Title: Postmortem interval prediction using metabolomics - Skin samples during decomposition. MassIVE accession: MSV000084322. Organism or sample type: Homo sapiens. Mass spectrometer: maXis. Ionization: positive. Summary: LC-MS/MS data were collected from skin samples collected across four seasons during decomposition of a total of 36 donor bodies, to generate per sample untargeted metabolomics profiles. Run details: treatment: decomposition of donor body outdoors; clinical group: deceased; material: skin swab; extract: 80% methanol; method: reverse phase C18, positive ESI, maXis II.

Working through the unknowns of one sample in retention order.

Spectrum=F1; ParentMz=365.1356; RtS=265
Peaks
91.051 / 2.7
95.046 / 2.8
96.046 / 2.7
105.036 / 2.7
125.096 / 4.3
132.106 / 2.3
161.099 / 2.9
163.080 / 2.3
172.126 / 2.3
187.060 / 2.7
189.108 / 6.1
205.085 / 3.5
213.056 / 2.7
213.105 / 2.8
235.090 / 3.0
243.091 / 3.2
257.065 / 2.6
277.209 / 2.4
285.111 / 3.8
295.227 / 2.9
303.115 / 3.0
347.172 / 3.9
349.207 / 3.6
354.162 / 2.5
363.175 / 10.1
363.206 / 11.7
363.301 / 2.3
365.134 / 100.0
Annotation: Ion formula C20H22NaO5+; adduct and structure open. Another ion of the same compound would help confirm this.

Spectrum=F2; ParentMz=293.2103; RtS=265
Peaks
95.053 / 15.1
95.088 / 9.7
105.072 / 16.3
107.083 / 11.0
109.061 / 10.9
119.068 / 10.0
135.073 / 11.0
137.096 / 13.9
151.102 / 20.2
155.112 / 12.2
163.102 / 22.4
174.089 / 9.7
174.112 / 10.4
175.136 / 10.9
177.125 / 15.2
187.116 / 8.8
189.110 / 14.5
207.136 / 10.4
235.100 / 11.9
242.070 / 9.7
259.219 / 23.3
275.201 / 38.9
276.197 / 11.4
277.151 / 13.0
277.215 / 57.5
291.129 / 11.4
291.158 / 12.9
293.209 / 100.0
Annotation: Ion formula C18H29O3+; adduct and structure open. This scan alone may not settle the call.

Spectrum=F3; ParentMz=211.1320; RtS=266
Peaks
83.084 / 3.1
95.048 / 1.5
95.088 / 2.3
96.058 / 1.5
98.108 / 1.8
105.032 / 7.5 "C7H5O+ (C5H14O2 lost)"
105.065 / 1.9
108.087 / 2.4
119.082 / 3.3
131.084 / 6.0 "C10H11+ (C2H8O3 lost)"
133.097 / 2.3
148.851 / 1.8
149.060 / 32.5 "C9H9O2+ (C3H10O lost)"
149.093 / 2.9
149.115 / 1.6
150.060 / 3.9
157.102 / 2.9 "C12H13+ (3 H2O lost)"
160.994 / 1.7
165.128 / 4.0 "C11H17O+ (CH2O2 lost)"
167.041 / 2.5
175.107 / 7.7
184.123 / 1.7
193.121 / 46.9 "C12H17O2+ (H2O lost)"
194.095 / 1.9
194.125 / 5.9
195.096 / 2.7
195.140 / 2.7
211.133 / 100.0 "C12H19O3+ precursor"
Annotation: Ion formula C12H19O3+; adduct and structure open. This scan alone may not settle the call.

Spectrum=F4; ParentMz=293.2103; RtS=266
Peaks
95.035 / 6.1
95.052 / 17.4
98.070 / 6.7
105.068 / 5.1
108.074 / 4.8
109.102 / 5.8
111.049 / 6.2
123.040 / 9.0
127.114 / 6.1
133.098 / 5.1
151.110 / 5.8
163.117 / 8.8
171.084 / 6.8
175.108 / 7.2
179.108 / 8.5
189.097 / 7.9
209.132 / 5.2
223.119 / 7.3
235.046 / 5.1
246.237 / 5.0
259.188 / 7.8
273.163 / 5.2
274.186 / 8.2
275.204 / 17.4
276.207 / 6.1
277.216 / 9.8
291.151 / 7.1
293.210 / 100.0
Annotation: Tentative composition C18H29O3+.

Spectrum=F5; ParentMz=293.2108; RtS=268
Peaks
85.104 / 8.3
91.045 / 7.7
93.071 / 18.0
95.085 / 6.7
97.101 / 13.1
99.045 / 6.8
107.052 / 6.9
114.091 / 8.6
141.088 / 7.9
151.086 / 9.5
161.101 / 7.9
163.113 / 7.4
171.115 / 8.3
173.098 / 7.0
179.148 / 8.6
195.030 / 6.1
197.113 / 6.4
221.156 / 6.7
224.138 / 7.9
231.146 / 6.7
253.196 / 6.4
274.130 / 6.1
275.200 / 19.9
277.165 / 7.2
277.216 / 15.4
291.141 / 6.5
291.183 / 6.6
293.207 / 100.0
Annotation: Losses from the precursor: H2O to 275.200. By mass alone: 97.101 C7H13+, 93.071 C7H9+.

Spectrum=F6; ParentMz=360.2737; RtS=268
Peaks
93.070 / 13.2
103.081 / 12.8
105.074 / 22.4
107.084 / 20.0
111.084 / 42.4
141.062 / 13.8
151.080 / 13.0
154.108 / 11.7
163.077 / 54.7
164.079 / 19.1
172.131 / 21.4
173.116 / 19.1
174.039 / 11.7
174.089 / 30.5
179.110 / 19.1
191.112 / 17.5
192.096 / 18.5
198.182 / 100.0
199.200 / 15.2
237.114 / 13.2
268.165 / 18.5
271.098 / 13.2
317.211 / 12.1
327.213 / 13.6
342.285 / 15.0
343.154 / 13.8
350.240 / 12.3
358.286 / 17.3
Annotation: By mass alone: 93.070 C7H9+.

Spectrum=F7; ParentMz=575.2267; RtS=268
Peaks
95.081 / 3.1
201.130 / 3.6
207.097 / 3.1
213.096 / 3.3
233.079 / 5.8
249.138 / 4.4
261.109 / 70.0 "C13H18NaO4+"
262.096 / 3.9
262.122 / 3.9
263.117 / 3.8
265.138 / 4.5 "C13H22NaO4+"
267.079 / 3.2
267.161 / 4.5 "C15H23O4+"
335.185 / 4.5
336.101 / 3.1
337.103 / 100.0 "C18H18NaO5+"
338.105 / 24.4
339.115 / 4.6
351.190 / 5.8 "C21H28NaO3+"
351.218 / 6.6
365.136 / 31.1
366.142 / 9.9
369.196 / 3.1
440.206 / 3.9
559.336 / 3.3
573.226 / 3.1
573.259 / 4.5
573.303 / 8.5
Annotation: Ion C31H36NaO9+, likely [M+Na]+ of C31H36O9; structure open. This scan alone may not settle the call.

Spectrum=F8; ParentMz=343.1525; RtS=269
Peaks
93.074 / 7.5
97.030 / 5.4 "C5H5O2+"
99.077 / 6.2
105.035 / 36.5 "C7H5O+"
125.025 / 6.7 "C6H5O3+"
127.115 / 7.0
155.103 / 5.3
155.145 / 5.8
163.043 / 7.1
163.077 / 100.0 "C10H11O2+ (C10H12O3 lost)"
164.078 / 17.5
171.023 / 5.6
173.140 / 4.9
177.131 / 5.2
179.059 / 5.7
179.109 / 5.4
186.145 / 5.5
201.132 / 6.3
208.138 / 6.5
227.120 / 4.9
245.191 / 4.9
289.170 / 7.0
291.190 / 12.5
324.194 / 5.0
325.195 / 5.8
327.176 / 6.6
327.237 / 6.0
341.283 / 18.6
Annotation: [M+H]+ of C20H22O5; best candidate, uncertain: Di(propylene glycol) dibenzoate, CC(COCC(C)OC(=O)c1ccccc1)OC(=O)c1ccccc1. Likely class: Benzene and substituted derivatives.
Structure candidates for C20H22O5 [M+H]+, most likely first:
  Di(propylene glycol) dibenzoate, CC(COCC(C)OC(=O)c1ccccc1)OC(=O)c1ccccc1 (0.54)
  2-(2-benzoyloxypropoxy)propyl benzoate, CC(COC(=O)c1ccccc1)OCC(C)OC(=O)c1ccccc1 (0.07)
  3-(3-benzoyloxypropoxy)propyl benzoate, O=C(OCCCOCCCOC(=O)c1ccccc1)c1ccccc1 (0.06)
  something else (0.33)

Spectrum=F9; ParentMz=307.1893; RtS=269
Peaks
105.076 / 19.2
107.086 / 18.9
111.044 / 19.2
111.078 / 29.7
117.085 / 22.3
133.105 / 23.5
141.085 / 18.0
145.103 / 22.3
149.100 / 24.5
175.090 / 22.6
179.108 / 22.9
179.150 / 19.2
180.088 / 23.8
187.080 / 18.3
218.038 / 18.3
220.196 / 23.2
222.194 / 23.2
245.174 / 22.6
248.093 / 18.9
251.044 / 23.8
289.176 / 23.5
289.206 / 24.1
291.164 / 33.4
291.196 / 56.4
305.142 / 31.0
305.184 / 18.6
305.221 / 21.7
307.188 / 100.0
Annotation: Tentative composition C18H27O4+. This scan alone may not settle the call. Much of the strong signal is not assigned to this ion.

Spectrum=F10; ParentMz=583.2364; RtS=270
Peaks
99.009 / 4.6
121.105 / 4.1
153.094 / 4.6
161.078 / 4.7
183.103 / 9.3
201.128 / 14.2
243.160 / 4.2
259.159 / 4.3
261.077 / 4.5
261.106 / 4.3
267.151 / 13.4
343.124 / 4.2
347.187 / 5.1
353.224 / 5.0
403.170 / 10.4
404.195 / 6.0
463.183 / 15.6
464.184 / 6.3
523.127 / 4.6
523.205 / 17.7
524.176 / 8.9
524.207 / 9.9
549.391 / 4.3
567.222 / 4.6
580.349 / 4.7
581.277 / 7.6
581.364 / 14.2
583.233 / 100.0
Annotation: Losses from the precursor: C6H12O6 to 403.170. By mass alone: 99.009 C4H3O3+.

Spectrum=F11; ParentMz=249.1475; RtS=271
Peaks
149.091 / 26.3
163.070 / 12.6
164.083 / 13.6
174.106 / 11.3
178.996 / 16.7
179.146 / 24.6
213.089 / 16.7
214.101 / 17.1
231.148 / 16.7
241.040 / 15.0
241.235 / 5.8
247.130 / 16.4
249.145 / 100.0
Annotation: Tentative composition C13H22NaO3+. Another ion of the same compound would help confirm this.

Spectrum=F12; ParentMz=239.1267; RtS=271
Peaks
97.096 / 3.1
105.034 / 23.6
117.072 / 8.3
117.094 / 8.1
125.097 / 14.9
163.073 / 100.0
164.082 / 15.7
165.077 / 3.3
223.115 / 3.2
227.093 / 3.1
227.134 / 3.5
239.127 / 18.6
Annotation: Ion formula C13H19O4+; adduct and structure open. This scan alone may not settle the call. Much of the strong signal is not assigned to this ion.

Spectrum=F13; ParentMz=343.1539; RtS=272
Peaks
95.052 / 5.6
105.035 / 10.9 "C7H5O+"
107.089 / 4.9
124.109 / 4.4
143.100 / 4.8
149.061 / 4.9 "C9H9O2+ (C11H14O3 lost)"
155.104 / 8.3
163.027 / 4.4
163.076 / 100.0 "C10H11O2+ (C10H12O3 lost)"
167.110 / 7.1
185.134 / 4.9 "C14H17+ (C6H6O5 lost)"
189.127 / 5.5 "C13H17O+ (C7H6O4 lost)"
209.100 / 4.4
226.122 / 4.5
227.129 / 8.4 "C12H19O4+ (C8H4O lost)"
239.074 / 4.8
291.196 / 5.1
294.052 / 4.4
296.214 / 7.2
298.224 / 4.4
298.247 / 4.7
309.197 / 6.9
325.166 / 6.1
325.202 / 15.4
326.196 / 6.1
327.211 / 6.7
341.192 / 9.0
341.249 / 8.7
Annotation: [M+H]+ of C20H22O5; a weak lead is Di(propylene glycol) dibenzoate, CC(COCC(C)OC(=O)c1ccccc1)OC(=O)c1ccccc1 or something close to it.
Structure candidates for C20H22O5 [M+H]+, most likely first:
  Di(propylene glycol) dibenzoate, CC(COCC(C)OC(=O)c1ccccc1)OC(=O)c1ccccc1 (0.43)
  something else (0.57)

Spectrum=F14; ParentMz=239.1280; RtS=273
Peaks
99.081 / 4.9 "C6H11O+ (C7H8O3 lost)"
105.034 / 14.2 "C7H5O+ (C6H14O3 lost)"
117.093 / 15.0
121.067 / 4.1
123.073 / 4.6
163.074 / 100.0 "C10H11O2+ (C3H8O2 lost)"
164.075 / 11.8
223.155 / 3.4
227.132 / 4.2
Annotation: Ion C13H19O4+, likely [M+H]+ of C13H18O4; structure open. This scan alone may not settle the call.
Structure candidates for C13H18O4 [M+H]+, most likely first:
  1-(2-hydroxypropoxy)propan-2-yl benzoate, CC(O)COCC(C)OC(=O)c1ccccc1 (0.24)
  1-(1-hydroxypropan-2-yloxy)propan-2-yl benzoate, CC(CO)OCC(C)OC(=O)c1ccccc1 (0.05)
  something else (0.71)

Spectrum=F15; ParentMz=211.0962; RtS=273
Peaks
83.045 / 3.5
93.076 / 3.6
105.035 / 22.1 "C7H5O+ benzoyl"
106.024 / 3.1
128.079 / 3.9
137.089 / 4.2
147.087 / 3.6
149.010 / 6.0
149.060 / 100.0 "C9H9O2+ (C2H6O2 lost)"
149.102 / 3.9
150.059 / 4.7
157.092 / 3.4
193.085 / 4.2 "C11H13O3+ (H2O lost)"
193.122 / 8.2
195.118 / 3.1
211.097 / 22.8 "C11H15O4+ precursor"
Annotation: Likely 2-(2-Hydroxyethoxy)ethyl benzoate, O=C(OCCOCCO)c1ccccc1 (C11H14O4, [M+H]+). Likely class: Benzene and substituted derivatives. This scan alone may not settle the call.
Structure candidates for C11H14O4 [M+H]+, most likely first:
  2-(2-Hydroxyethoxy)ethyl benzoate, O=C(OCCOCCO)c1ccccc1 (0.77)
  something else (0.23)

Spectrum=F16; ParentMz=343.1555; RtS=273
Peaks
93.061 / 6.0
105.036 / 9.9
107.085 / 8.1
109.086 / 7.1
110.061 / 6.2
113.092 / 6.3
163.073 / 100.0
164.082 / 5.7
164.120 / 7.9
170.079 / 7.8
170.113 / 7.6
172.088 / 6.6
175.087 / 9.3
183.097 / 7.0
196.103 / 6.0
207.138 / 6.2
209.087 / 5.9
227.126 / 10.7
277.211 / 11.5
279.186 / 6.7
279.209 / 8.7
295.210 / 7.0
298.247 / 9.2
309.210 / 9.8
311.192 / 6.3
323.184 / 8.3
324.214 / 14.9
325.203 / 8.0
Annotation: Tentative composition C20H23O5+. Much of the strong signal is not assigned to this ion.

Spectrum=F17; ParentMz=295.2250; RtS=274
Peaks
83.009 / 4.7
97.099 / 7.5
99.083 / 8.1
107.083 / 5.1
111.078 / 6.0
125.097 / 4.7 "C8H13O+ (C10H18O2 lost)"
151.110 / 10.0 "C10H15O+ (C8H16O2 lost)"
161.132 / 6.5 "C12H17+ (C6H14O3 lost)"
163.113 / 5.0 "C11H15O+ (C7H16O2 lost)"
163.149 / 8.0 "C12H19+ (C6H12O3 lost)"
171.125 / 6.0
173.096 / 6.3
177.134 / 8.6
180.149 / 5.4
189.083 / 5.8
189.117 / 13.7
189.163 / 5.7 "C14H21+ (C4H10O3 lost)"
193.067 / 5.5
237.160 / 5.3
256.110 / 7.3
259.201 / 11.6
275.193 / 7.1
277.147 / 8.1
277.216 / 100.0 "C18H29O2+ (H2O lost)"
278.216 / 14.8
279.232 / 5.2
293.127 / 7.9
293.183 / 8.1
Annotation: Ion C18H31O3+, likely [M+H]+ of C18H30O3; structure open. Likely class: Fatty Acyls.

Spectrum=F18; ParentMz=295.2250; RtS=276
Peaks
95.089 / 7.6
107.089 / 6.8
108.090 / 9.0
121.102 / 5.1 "C9H13+ (C9H18O3 lost)"
125.059 / 5.5 "C7H9O2+ (C11H22O lost)"
125.101 / 7.8
127.080 / 4.8
133.100 / 11.7 "C10H13+ (C8H18O3 lost)"
137.098 / 10.6 "C9H13O+ (C9H18O2 lost)"
139.116 / 4.7
151.106 / 6.0
159.120 / 5.3
161.139 / 7.1
175.146 / 10.6
181.123 / 4.7 "C11H17O2+ (C7H14O lost)"
189.089 / 8.4
189.110 / 14.1
193.157 / 5.6
231.207 / 11.2
241.165 / 5.9
258.184 / 6.9
276.201 / 6.2
277.215 / 100.0 "C18H29O2+ (H2O lost)"
278.218 / 16.3
279.222 / 9.2
293.166 / 10.6
293.211 / 10.8
295.229 / 11.9 "C18H31O3+ precursor"
Annotation: Ion C18H31O3+, likely [M+H]+ of C18H30O3; structure open.

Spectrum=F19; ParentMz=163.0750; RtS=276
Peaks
105.032 / 13.8 "C7H5O+ (C3H6O lost)"
107.011 / 2.6
132.977 / 8.6
163.075 / 100.0 "C10H11O2+ precursor"
Annotation: Tentative composition C10H11O2+.
Structure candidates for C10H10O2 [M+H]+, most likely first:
  Benzoylacetone, CC(=O)CC(=O)c1ccccc1 (0.25)
  Allyl benzoate, C=CCOC(=O)c1ccccc1 (0.07)
  [6-(2-methoxyethenyl)cyclohexa-2,4-dien-1-ylidene]methanone, COC=CC1C=CC=CC1=C=O (0.06)
  something else (0.62)
